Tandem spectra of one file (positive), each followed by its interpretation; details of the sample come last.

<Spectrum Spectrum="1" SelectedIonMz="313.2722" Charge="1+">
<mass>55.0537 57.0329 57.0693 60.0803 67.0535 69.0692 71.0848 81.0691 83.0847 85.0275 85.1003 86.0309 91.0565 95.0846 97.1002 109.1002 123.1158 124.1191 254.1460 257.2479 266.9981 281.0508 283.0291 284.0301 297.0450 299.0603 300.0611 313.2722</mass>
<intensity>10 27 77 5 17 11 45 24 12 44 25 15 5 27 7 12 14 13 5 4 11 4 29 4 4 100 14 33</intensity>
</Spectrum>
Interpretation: Ion formula C19H37O3+; adduct and structure open. Class: Glycerolipids. Observed at 12.1 min.
Annotated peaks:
  55.0537: C4H7+
  57.0329: C3H5O+
  57.0693: C4H9+
  67.0535: C5H7+
  69.0692: C5H9+
  71.0848: C5H11+
  81.0691: C6H9+
  83.0847: C6H11+
  85.0275: C4H5O2+
  85.1003: C6H13+
  95.0846: C7H11+
  97.1002: C7H13+
  109.1002: C8H13+
  123.1158: C9H15+
  313.2722: C19H37O3+ precursor

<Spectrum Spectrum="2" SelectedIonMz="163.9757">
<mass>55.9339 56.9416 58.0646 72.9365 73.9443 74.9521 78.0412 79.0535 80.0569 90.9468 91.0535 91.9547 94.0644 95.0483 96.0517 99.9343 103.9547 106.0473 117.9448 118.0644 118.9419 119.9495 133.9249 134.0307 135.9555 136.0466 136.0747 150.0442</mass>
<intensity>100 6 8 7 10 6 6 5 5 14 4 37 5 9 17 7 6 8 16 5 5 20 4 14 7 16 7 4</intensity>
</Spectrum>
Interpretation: Likely inorganic or metal-containing ion. Observed at 12.1 min.

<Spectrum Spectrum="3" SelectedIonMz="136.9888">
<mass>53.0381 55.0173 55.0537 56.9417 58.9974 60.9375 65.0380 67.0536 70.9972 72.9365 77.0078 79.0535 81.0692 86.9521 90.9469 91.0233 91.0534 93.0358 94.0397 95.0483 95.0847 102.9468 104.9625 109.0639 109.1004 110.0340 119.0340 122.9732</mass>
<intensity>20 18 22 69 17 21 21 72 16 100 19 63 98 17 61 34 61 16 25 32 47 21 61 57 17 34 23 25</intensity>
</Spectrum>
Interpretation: Probably not a sample metabolite as such: iron adduct ion, FeC2H9O3+. A better scan would help confirm this. Observed at 12.1 min.

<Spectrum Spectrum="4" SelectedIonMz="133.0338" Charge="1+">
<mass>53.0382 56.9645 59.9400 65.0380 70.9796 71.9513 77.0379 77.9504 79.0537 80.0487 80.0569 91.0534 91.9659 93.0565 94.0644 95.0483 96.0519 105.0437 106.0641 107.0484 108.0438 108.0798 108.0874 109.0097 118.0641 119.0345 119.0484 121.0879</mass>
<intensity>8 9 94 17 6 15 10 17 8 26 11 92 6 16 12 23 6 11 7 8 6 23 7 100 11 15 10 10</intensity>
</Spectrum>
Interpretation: Probably not a sample metabolite as such: magnesium adduct ion, MgC3H9O4+. A better scan would help confirm this. Observed at 12.2 min.

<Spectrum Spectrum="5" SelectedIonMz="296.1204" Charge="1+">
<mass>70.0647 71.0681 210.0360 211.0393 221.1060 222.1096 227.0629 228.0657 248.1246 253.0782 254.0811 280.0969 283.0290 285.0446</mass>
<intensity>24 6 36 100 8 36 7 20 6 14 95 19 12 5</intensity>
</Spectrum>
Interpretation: Ion formula C17H18N3S+; adduct and structure open. Much of the strong signal is not assigned to this ion. Observed at 12.2 min.

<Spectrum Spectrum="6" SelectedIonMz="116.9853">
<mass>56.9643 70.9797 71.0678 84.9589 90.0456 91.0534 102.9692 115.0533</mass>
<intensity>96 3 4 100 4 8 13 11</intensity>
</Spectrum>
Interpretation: Likely inorganic or metal-containing ion. Observed at 12.2 min.

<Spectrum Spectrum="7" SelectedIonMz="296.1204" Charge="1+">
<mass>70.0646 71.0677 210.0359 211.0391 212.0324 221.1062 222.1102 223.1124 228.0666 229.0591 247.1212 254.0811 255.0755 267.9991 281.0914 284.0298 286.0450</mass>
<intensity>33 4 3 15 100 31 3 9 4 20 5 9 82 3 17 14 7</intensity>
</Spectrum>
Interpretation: Ion formula C17H18N3S+; adduct and structure open. Much of the strong signal is not assigned to this ion. Observed at 12.2 min.

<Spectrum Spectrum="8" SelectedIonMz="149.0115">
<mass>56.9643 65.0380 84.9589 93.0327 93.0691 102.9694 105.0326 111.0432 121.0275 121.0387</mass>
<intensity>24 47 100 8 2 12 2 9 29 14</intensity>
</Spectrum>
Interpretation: Mass differences fit C2H6O to 102.9694. No confident formula. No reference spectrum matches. Observed at 12.2 min.

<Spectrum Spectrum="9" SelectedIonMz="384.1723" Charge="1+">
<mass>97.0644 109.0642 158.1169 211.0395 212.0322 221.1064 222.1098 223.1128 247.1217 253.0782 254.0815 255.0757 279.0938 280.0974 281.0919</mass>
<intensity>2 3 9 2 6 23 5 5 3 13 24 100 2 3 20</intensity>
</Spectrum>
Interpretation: Ion formula C21H26N3O2S+; adduct and structure open. Much of the strong signal is not assigned to this ion. Observed at 12.2 min.

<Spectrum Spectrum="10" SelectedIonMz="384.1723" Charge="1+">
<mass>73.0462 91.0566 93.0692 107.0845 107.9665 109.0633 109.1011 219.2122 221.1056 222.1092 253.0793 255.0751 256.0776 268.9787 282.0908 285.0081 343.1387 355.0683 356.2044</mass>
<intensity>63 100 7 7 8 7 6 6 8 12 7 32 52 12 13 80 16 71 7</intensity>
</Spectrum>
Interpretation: Best ion formula, uncertain: C21H26N3O2S+. Much of the strong signal is not assigned to this ion. Observed at 12.2 min.

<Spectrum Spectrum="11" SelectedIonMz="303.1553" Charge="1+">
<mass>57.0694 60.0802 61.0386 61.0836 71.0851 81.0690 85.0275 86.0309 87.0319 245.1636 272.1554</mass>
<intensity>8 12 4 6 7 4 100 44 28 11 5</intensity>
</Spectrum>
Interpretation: C16H24NaO4+; most likely C16H24O4 as [M+Na]+. No structure assigned. Observed at 12.3 min.
Annotated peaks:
  57.0694: C4H9+
  71.0851: C5H11+
  81.0690: C6H9+
  85.0275: C4H5O2+

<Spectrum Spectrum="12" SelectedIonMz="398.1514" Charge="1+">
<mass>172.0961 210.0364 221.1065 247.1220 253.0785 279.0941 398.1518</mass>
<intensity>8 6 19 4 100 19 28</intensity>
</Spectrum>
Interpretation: Likely O=C(O)COCCN1CCN(C2=Nc3ccccc3Sc3ccccc32)CC1 (C21H23N3O3S, [M+H]+). Class: Benzothiazepines. Observed at 12.3 min.
Possible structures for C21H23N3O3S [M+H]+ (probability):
  O=C(O)COCCN1CCN(C2=Nc3ccccc3Sc3ccccc32)CC1 0.75
  other 0.25
Annotated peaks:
  172.0961: C8H14NO3+
  210.0364: C13H8NS+
  253.0785: C15H13N2S+
  398.1518: C21H24N3O3S+ precursor

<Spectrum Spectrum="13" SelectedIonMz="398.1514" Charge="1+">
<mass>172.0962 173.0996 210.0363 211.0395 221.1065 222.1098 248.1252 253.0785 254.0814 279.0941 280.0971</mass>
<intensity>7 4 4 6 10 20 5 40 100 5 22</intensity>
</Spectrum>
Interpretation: Tentatively O=C(O)COCCN1CCN(C2=Nc3ccccc3Sc3ccccc32)CC1 (C21H23N3O3S, [M+H]+). Observed at 12.3 min.
Possible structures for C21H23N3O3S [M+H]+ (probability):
  O=C(O)COCCN1CCN(C2=Nc3ccccc3Sc3ccccc32)CC1 0.70
  other 0.30
Annotated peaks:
  172.0962: C8H14NO3+
  210.0363: C13H8NS+
  253.0785: C15H13N2S+
  254.0814: C18H10N2+•

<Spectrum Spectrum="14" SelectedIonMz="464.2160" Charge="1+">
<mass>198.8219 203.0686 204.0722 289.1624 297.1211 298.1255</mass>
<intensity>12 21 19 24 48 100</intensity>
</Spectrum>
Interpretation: Ion formula C26H30N3O5+; adduct and structure open. A better scan would help confirm this. Observed at 12.3 min.

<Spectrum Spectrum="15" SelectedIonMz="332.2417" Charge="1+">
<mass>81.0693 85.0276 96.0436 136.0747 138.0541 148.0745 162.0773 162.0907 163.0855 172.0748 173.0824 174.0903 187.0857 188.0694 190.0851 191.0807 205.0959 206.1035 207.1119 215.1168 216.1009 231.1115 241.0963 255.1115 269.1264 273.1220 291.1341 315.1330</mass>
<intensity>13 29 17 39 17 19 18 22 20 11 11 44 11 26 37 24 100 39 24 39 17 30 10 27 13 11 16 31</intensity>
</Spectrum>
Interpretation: Ion formula C17H34NO5+; adduct and structure open. A better scan would help confirm this. Observed at 12.3 min.

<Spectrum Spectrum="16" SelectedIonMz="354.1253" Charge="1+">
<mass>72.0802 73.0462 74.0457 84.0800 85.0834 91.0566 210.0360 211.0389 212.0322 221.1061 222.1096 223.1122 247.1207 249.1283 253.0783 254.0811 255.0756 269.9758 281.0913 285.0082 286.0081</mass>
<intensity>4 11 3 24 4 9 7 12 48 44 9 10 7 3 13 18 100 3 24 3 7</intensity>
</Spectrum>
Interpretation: Ion formula C19H20N3O2S+; adduct and structure open. A better scan would help confirm this. Much of the strong signal is not assigned to this ion. Observed at 12.3 min.

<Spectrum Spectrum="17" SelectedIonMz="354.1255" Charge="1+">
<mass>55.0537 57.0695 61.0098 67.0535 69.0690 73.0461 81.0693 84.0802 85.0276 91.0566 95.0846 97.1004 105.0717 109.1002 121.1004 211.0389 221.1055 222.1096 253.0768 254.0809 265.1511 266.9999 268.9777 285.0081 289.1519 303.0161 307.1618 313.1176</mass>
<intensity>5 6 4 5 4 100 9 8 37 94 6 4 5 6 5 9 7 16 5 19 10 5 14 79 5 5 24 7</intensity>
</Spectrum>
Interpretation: Ion formula C19H20N3O2S+; adduct and structure open. A better scan would help confirm this. Much of the strong signal is not assigned to this ion. Observed at 12.4 min.

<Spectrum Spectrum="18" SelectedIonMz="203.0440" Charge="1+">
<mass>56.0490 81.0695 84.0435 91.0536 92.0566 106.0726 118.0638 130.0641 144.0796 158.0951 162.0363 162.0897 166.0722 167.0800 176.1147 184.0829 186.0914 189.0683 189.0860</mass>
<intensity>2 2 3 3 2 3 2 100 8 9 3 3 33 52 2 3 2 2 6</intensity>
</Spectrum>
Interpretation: No confident formula. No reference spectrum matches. Observed at 12.5 min.

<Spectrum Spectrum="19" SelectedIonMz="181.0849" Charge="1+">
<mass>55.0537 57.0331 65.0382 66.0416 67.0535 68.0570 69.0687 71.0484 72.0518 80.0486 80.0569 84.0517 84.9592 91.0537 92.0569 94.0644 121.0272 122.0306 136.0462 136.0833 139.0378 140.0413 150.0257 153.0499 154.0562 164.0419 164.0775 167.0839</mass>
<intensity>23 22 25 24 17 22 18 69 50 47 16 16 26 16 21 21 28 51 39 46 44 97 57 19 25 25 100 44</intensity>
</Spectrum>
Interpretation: Best ion formula, uncertain: C10H13O3+. A better scan would help confirm this. Much of the strong signal is not assigned to this ion. Observed at 12.5 min.

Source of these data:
Source: Homo sapiens
Instrument: Orbitrap Fusion Lumos
Preparation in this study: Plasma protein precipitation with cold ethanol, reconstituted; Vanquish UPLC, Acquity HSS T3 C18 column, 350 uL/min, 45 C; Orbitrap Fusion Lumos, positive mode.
Extract: cold ethanol protein precipitation
Method: C18 HSS T3, positive mode
Material: plasma (NIST SRM 1950)
Project: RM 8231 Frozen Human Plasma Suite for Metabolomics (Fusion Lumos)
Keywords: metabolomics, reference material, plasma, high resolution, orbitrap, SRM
